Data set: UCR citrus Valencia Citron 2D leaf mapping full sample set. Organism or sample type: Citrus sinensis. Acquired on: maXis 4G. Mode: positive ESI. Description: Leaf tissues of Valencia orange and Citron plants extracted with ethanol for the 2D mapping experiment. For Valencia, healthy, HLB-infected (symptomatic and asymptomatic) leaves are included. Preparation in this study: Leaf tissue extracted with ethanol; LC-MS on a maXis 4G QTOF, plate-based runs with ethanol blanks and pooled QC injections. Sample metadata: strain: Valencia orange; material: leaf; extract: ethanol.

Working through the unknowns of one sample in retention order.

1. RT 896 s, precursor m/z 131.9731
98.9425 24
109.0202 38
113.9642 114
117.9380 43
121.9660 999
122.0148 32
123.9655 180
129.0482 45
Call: Reads as inorganic or metal-containing ion. Estimated probability 0.80.

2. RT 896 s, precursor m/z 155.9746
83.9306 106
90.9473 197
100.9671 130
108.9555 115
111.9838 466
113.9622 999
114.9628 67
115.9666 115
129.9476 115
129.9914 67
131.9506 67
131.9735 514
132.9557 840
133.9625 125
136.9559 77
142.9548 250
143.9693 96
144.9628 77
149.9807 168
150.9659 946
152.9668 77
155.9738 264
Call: Reads as inorganic or metal-containing ion. Estimated probability 0.80.

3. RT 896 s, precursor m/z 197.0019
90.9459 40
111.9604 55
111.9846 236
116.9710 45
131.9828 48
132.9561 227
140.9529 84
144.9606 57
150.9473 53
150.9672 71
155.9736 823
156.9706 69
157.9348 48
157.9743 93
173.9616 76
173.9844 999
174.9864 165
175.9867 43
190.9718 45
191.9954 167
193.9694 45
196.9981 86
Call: Reads as inorganic or metal-containing ion. Estimated probability 0.80.

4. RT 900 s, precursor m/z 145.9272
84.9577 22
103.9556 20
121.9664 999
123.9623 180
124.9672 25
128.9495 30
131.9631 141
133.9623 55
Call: Reads as inorganic or metal-containing ion. Estimated probability 0.80.

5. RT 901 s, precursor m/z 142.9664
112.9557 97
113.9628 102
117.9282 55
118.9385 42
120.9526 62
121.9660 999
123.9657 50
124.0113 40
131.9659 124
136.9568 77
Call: Best ion formula, uncertain: C3H5Cl2O2+. Some main peaks are unassigned, so the spectrum may be mixed.
